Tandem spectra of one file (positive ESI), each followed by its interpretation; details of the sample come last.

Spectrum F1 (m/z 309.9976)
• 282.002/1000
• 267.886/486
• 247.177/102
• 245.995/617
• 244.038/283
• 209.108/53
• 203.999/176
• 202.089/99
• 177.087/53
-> Likely inorganic or metal-containing ion. This scan alone may not settle the call. Eluted at 55.5 min. Collision energy 35.

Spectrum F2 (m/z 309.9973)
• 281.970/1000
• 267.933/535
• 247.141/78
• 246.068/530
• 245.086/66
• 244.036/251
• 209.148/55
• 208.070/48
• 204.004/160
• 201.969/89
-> Likely inorganic or metal-containing ion. This scan alone may not settle the call. Eluted at 55.7 min. Collision energy 35.

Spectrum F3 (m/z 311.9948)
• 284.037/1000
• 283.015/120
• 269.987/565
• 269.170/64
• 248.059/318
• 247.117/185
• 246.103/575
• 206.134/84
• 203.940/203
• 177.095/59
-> Likely inorganic or metal-containing ion. This scan alone may not settle the call. Eluted at 55.5 min. Collision energy 35.

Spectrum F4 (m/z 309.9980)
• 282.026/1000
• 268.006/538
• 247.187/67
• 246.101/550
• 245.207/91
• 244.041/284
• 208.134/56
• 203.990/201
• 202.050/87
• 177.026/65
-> Likely inorganic or metal-containing ion. This scan alone may not settle the call. Eluted at 55.8 min. Collision energy 35.

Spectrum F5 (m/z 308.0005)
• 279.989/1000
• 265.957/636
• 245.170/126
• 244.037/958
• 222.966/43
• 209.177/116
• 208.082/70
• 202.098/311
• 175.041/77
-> Likely inorganic or metal-containing ion. This scan alone may not settle the call. Eluted at 55.5 min. Collision energy 35.

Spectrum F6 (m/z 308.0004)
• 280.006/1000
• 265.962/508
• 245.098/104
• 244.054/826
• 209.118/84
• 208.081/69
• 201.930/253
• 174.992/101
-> Likely inorganic or metal-containing ion. This scan alone may not settle the call. Eluted at 55.8 min. Collision energy 35.

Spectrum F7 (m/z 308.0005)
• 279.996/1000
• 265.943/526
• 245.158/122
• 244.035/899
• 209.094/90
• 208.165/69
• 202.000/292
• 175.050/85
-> Likely inorganic or metal-containing ion. This scan alone may not settle the call. Eluted at 55.6 min. Collision energy 35.

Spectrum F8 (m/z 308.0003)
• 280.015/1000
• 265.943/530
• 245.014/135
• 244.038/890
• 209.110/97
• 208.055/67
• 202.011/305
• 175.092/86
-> Likely inorganic or metal-containing ion. This scan alone may not settle the call. Eluted at 55.7 min. Collision energy 35.

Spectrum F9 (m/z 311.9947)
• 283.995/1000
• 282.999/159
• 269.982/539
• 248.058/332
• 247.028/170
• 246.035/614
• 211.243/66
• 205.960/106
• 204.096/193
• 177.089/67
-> Likely inorganic or metal-containing ion. This scan alone may not settle the call. Eluted at 55.5 min. Collision energy 35.

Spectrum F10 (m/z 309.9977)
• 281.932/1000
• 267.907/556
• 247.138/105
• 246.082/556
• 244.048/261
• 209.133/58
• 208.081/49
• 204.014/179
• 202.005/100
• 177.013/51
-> Likely inorganic or metal-containing ion. This scan alone may not settle the call. Eluted at 55.6 min. Collision energy 35.

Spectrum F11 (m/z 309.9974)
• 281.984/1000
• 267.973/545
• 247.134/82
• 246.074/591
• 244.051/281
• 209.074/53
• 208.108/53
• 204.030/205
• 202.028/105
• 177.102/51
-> Likely inorganic or metal-containing ion. This scan alone may not settle the call. Eluted at 55.8 min. Collision energy 35.

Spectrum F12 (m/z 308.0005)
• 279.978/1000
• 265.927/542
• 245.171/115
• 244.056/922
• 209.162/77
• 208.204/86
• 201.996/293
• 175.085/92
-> Likely inorganic or metal-containing ion. This scan alone may not settle the call. Eluted at 55.5 min. Collision energy 35.

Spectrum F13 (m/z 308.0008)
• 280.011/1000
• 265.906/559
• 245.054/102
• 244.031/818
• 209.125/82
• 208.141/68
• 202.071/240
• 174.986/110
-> Likely inorganic or metal-containing ion. This scan alone may not settle the call. Eluted at 55.9 min. Collision energy 35.

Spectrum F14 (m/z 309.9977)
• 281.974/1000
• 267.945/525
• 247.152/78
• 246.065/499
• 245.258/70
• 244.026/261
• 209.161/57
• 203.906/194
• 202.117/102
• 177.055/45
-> Likely inorganic or metal-containing ion. This scan alone may not settle the call. Eluted at 55.6 min. Collision energy 35.

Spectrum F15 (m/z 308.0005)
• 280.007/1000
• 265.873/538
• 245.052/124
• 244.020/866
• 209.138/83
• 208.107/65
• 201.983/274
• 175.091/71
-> Likely inorganic or metal-containing ion. This scan alone may not settle the call. Eluted at 55.7 min. Collision energy 35.

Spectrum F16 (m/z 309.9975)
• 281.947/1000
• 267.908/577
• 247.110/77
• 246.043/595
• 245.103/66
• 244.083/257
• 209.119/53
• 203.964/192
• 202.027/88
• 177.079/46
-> Likely inorganic or metal-containing ion. This scan alone may not settle the call. Eluted at 55.6 min. Collision energy 35.

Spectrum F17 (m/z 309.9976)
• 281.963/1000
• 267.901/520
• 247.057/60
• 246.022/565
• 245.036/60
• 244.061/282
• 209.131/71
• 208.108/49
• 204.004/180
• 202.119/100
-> Likely inorganic or metal-containing ion. This scan alone may not settle the call. Eluted at 55.5 min. Collision energy 35.

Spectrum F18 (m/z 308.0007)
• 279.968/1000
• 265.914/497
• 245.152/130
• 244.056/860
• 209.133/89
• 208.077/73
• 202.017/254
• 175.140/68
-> Likely inorganic or metal-containing ion. This scan alone may not settle the call. Eluted at 55.5 min. Collision energy 35.

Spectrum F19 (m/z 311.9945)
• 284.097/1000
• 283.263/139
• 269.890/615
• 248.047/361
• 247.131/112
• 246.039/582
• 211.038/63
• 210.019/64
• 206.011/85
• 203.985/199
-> Likely inorganic or metal-containing ion. This scan alone may not settle the call. Eluted at 55.5 min. Collision energy 35.

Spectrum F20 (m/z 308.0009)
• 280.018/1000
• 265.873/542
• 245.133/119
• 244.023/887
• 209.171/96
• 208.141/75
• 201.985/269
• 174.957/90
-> Likely inorganic or metal-containing ion. This scan alone may not settle the call. Eluted at 55.6 min. Collision energy 35.

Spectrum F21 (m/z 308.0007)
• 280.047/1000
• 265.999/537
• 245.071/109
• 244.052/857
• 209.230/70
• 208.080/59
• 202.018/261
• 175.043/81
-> Likely inorganic or metal-containing ion. This scan alone may not settle the call. Eluted at 55.6 min. Collision energy 35.

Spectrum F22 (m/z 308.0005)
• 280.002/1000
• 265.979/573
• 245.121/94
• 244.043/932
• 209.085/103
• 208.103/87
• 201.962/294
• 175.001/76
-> Likely inorganic or metal-containing ion. This scan alone may not settle the call. Eluted at 55.8 min. Collision energy 35.

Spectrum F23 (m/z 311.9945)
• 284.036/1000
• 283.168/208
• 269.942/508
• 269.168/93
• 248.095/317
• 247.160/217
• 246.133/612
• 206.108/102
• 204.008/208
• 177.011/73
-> Likely inorganic or metal-containing ion. This scan alone may not settle the call. Eluted at 55.5 min. Collision energy 35.

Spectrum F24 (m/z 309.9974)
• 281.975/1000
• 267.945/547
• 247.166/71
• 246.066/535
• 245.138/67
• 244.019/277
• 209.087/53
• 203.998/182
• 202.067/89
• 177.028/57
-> Likely inorganic or metal-containing ion. This scan alone may not settle the call. Eluted at 55.5 min. Collision energy 35.

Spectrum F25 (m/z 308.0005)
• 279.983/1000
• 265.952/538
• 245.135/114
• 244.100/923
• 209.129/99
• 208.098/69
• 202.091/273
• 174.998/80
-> Likely inorganic or metal-containing ion. This scan alone may not settle the call. Eluted at 55.8 min. Collision energy 35.

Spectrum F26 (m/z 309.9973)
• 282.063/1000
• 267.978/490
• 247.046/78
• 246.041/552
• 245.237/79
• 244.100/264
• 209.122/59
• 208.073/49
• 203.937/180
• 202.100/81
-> Likely inorganic or metal-containing ion. This scan alone may not settle the call. Eluted at 55.8 min. Collision energy 35.

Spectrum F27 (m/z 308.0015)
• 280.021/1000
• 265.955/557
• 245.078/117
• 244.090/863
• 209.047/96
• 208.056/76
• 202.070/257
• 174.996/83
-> Likely inorganic or metal-containing ion. This scan alone may not settle the call. Eluted at 55.8 min. Collision energy 35.

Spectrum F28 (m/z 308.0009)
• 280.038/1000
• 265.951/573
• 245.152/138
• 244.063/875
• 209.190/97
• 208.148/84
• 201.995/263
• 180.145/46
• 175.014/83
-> Likely inorganic or metal-containing ion. This scan alone may not settle the call. Eluted at 55.6 min. Collision energy 35.

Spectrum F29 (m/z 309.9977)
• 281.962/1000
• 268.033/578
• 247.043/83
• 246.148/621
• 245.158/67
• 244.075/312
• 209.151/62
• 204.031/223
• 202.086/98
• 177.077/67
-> Likely inorganic or metal-containing ion. This scan alone may not settle the call. Eluted at 55.7 min. Collision energy 35.

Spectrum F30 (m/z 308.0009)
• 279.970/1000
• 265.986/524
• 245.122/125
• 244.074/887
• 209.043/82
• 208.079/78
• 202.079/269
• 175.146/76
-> Likely inorganic or metal-containing ion. This scan alone may not settle the call. Eluted at 55.7 min. Collision energy 35.

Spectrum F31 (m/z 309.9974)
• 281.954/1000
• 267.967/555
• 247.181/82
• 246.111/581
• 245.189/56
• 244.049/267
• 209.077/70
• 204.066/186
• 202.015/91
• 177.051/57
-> Likely inorganic or metal-containing ion. This scan alone may not settle the call. Eluted at 55.6 min. Collision energy 35.

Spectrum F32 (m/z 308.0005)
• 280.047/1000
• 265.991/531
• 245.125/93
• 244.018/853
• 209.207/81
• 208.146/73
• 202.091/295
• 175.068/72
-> Likely inorganic or metal-containing ion. This scan alone may not settle the call. Eluted at 55.7 min. Collision energy 35.

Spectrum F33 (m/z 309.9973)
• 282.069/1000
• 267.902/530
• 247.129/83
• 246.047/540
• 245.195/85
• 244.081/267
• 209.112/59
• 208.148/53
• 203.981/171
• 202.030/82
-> Likely inorganic or metal-containing ion. This scan alone may not settle the call. Eluted at 55.7 min. Collision energy 35.

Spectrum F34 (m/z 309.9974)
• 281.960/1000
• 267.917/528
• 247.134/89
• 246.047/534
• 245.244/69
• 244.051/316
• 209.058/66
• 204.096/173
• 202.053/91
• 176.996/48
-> Likely inorganic or metal-containing ion. This scan alone may not settle the call. Eluted at 55.8 min. Collision energy 35.

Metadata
Organism listed for the study: Brassica oleracea var. capitata
Acquired on: LTQ-FT (Thermo Fisher Scientific)
Sample metadata: tissue: leaf; organism: Brassica oleracea var. capitata; cultivar: Kinkei201gou
Data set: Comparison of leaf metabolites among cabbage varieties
